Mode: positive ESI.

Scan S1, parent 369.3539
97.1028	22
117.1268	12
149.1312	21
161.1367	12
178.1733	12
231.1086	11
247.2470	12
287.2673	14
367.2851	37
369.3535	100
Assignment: Composition C27H45+; not identified further. A better scan would help confirm this. Eluted at 8.9 min.

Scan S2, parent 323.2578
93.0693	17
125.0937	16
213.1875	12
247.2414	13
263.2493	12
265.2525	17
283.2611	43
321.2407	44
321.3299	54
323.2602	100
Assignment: Ion formula probably C20H35O3+. A better scan would help confirm this. Eluted at 8.7 min.

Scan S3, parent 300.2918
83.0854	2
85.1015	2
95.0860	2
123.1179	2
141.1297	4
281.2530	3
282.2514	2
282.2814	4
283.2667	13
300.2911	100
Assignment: Tentatively Palmitoylethanolamide, CCCCCCCCCCCCCCCC(=O)NCCO or a related isomer (C18H37NO2, [M+H]+). Estimated probability 0.66. Eluted at 8.9 min.
Possible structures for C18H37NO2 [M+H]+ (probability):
Palmitoylethanolamide, CCCCCCCCCCCCCCCC(=O)NCCO (0.35)
something else (0.65)
Peak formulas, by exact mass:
83.0854 C6H11+
85.1015 C6H13+
95.0860 C7H11+
123.1179 C9H15+
282.2814 C18H36NO+
283.2667 C18H35O2+
300.2911 C18H38NO2+ precursor

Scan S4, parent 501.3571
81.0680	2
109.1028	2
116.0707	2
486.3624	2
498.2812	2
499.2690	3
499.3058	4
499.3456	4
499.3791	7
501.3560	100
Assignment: Composition C29H50NaO5+; not identified further. Another ion of the same compound would help confirm this. Eluted at 8.8 min.

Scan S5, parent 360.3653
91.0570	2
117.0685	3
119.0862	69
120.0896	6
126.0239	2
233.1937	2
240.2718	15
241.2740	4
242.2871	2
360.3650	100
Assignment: Composition C25H46N+; not identified further. A better scan would help confirm this. Estimated probability 0.94. Eluted at 8.9 min.
Peak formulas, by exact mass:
119.0862 C9H11+
240.2718 C16H34N+

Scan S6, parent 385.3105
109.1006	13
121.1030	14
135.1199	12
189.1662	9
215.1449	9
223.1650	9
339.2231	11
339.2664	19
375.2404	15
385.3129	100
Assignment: Ion formula probably C26H41O2+. Eluted at 8.6 min.

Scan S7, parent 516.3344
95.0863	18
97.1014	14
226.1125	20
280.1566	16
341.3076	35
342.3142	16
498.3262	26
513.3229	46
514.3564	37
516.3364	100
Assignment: Precursor loses H2O to 498.3262. Small ions: 97.1014 C7H13+, 95.0863 C7H11+. Formula: undetermined. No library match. Eluted at 8.8 min.

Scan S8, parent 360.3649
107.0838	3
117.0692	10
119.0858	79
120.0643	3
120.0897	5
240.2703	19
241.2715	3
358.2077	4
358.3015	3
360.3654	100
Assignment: Ion formula probably C25H46N+. A better scan would help confirm this. Estimated probability 0.81. Eluted at 8.8 min.
Peak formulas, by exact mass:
117.0692 C9H9+
119.0858 C9H11+
240.2703 C16H34N+
360.3654 C25H46N+ precursor

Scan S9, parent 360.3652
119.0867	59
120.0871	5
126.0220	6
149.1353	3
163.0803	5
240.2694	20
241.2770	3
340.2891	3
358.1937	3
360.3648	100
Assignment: Ion formula probably C25H46N+. Estimated probability 0.65. Eluted at 8.8 min.
Peak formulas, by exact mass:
119.0867 C9H11+
240.2694 C16H34N+
360.3648 C25H46N+ precursor

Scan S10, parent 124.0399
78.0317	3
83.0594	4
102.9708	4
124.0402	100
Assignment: Ion formula probably C6H6NO2+. Eluted at 8.9 min.

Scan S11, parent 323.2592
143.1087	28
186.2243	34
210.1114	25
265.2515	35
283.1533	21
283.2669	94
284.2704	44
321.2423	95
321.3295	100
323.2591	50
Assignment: Ion formula probably C20H35O3+. Much of the strong signal is not assigned to this ion. Eluted at 8.7 min.

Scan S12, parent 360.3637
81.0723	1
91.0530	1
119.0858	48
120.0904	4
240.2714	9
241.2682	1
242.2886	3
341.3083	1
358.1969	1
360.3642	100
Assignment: Composition C25H46N+; not identified further. A better scan would help confirm this. Estimated probability 0.95. Eluted at 9.0 min.
Peak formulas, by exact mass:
119.0858 C9H11+
240.2714 C16H34N+
360.3642 C25H46N+ precursor

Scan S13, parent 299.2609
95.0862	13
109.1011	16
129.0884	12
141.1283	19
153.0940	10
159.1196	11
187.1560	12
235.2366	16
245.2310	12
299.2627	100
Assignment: Ion formula probably C18H35O3+. Eluted at 8.8 min.

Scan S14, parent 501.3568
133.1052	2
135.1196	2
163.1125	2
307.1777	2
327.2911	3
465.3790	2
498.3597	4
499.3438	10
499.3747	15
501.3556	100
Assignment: Composition C29H50NaO5+; not identified further. Another ion of the same compound would help confirm this. Eluted at 8.7 min.

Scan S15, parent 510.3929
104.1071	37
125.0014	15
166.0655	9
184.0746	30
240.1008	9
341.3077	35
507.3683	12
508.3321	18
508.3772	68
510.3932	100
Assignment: Ion formula probably C26H57NO6P+. Likely class: Glycerophospholipids. Estimated probability 0.83. Eluted at 8.8 min.
Peak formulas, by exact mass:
104.1071 C5H14NO+
125.0014 C2H6O4P+
184.0746 C5H15NO4P+
240.1008 C8H19NO5P+
341.3077 C21H41O3+
510.3932 C26H57NO6P+ precursor

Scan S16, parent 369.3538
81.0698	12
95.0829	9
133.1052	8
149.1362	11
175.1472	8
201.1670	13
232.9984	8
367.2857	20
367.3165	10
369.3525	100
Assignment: Composition C27H45+; not identified further. A better scan would help confirm this. Eluted at 8.9 min.

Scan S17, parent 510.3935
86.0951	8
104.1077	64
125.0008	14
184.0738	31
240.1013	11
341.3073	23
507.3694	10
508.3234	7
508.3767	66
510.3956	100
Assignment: Composition C26H57NO6P+; not identified further. Likely class: Glycerophospholipids. Estimated probability 1.00. Eluted at 8.8 min.
Peak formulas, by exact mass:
104.1077 C5H14NO+
125.0008 C2H6O4P+
184.0738 C5H15NO4P+
341.3073 C21H41O3+
510.3956 C26H57NO6P+ precursor

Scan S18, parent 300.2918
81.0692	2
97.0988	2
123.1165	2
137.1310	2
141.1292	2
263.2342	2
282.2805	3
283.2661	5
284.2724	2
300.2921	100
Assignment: Likely formula C18H37NO2 ([M+H]+, ion C18H38NO2+). Eluted at 8.9 min.

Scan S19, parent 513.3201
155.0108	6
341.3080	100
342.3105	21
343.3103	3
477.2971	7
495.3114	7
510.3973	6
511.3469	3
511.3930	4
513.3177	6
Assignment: Likely the lipid LPG 18:0 (C24H49O9P, [M+H]+). Estimated probability 0.73. Eluted at 8.9 min.
Peak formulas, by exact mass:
155.0108 C3H8O5P+
341.3080 C21H41O3+
477.2971 C24H46O7P+
495.3114 C24H48O8P+
513.3177 C24H50O9P+ precursor

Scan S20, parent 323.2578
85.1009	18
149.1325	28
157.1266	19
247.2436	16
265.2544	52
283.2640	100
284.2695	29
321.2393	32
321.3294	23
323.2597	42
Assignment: Ion formula probably C20H35O3+. A better scan would help confirm this. Estimated probability 0.81. Eluted at 8.7 min.
Peak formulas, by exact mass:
85.1009 C6H13+
149.1325 C11H17+
247.2436 C18H31+
265.2544 C18H33O+
323.2597 C20H35O3+ precursor

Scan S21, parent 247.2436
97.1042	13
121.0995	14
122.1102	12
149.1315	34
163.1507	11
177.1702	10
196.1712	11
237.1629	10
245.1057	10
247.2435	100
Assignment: Composition C18H31+; not identified further. A better scan would help confirm this. Eluted at 8.6 min.

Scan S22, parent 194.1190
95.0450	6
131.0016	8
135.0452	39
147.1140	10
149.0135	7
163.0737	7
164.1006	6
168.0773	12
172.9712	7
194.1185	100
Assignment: Composition C11H16NO2+; not identified further. A better scan would help confirm this. Eluted at 8.6 min.

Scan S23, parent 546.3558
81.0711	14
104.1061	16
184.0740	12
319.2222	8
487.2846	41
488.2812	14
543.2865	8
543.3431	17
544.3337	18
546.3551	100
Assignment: Tentatively the lipid LPC 18:0 or its isomer PC O-18:0 (C26H54NO7P, [M+Na]+). Estimated probability 0.56. Eluted at 8.6 min.
Peak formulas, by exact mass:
81.0711 C6H9+
104.1061 C5H14NO+
487.2846 C23H45NaO7P+
488.2812 C22H44NNaO7P+
546.3551 C26H54NNaO7P+ precursor

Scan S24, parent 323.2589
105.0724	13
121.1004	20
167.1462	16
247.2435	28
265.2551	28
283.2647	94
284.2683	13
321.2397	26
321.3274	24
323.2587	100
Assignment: Ion formula probably C20H35O3+. Estimated probability 0.83. Eluted at 8.7 min.
Peak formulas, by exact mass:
121.1004 C9H13+
247.2435 C18H31+
265.2551 C18H33O+
323.2587 C20H35O3+ precursor

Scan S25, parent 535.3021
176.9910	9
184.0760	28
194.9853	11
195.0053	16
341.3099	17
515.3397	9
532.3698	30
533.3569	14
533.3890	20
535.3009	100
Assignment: Formula: undetermined. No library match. Eluted at 9.0 min.

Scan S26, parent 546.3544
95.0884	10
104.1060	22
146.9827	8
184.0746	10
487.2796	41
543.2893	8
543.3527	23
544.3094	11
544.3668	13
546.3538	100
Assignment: Likely the lipid LPC 18:0 (C26H54NO7P, [M+Na]+). Eluted at 8.6 min.

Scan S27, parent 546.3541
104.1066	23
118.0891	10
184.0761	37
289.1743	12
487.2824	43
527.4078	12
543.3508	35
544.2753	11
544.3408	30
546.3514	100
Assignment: Tentatively the lipid LPC 18:0 or its isomer PC O-18:0 (C26H54NO7P, [M+Na]+). Eluted at 8.6 min.

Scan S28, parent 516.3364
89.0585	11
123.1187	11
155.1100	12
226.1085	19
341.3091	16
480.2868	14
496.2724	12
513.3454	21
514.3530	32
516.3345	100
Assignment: Small ions: 123.1187 C9H15+. Formula: undetermined. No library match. Eluted at 8.8 min.

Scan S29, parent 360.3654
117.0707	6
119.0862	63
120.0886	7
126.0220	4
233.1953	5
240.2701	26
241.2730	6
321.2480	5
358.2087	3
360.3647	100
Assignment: Ion formula probably C25H46N+. Estimated probability 0.65. Eluted at 8.8 min.
Peak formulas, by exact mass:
117.0707 C9H9+
119.0862 C9H11+
240.2701 C16H34N+
360.3647 C25H46N+ precursor

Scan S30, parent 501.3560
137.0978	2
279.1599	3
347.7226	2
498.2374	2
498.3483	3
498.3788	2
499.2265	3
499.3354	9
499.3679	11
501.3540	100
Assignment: Ion formula probably C29H50NaO5+. Another ion of the same compound would help confirm this. Eluted at 8.9 min.

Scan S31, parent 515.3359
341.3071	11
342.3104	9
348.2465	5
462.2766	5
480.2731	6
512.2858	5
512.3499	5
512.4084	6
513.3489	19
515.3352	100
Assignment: Formula: undetermined. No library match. Eluted at 8.9 min.

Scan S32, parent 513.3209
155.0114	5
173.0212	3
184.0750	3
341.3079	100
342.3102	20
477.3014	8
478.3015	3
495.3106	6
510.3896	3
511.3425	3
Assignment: Likely the lipid LPG 18:0 (C24H49O9P, [M+H]+). Estimated probability 0.75. Eluted at 8.9 min.
Peak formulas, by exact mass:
155.0114 C3H8O5P+
341.3079 C21H41O3+
477.3014 C24H46O7P+
495.3106 C24H48O8P+

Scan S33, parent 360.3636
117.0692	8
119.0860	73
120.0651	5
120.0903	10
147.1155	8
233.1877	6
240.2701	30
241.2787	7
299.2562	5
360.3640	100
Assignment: Ion formula probably C25H46N+. Estimated probability 0.89. Eluted at 8.8 min.
Peak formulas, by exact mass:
117.0692 C9H9+
119.0860 C9H11+
240.2701 C16H34N+
360.3640 C25H46N+ precursor

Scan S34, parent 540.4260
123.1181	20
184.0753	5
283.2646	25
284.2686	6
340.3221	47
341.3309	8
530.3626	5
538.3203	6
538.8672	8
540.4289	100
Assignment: Ion formula probably C31H58NO6+. A better scan would help confirm this. Estimated probability 0.88. Eluted at 8.7 min.
Peak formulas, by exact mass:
123.1181 C9H15+
184.0753 C12H10NO+
283.2646 C18H35O2+
340.3221 C21H42NO2+
540.4289 C31H58NO6+ precursor

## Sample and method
Organism or sample type: Mus musculus
MS platform: maXis
Preparation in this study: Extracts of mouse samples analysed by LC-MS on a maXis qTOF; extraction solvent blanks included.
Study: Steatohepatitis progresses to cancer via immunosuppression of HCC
Tags: HCC, NAFLD, NASH
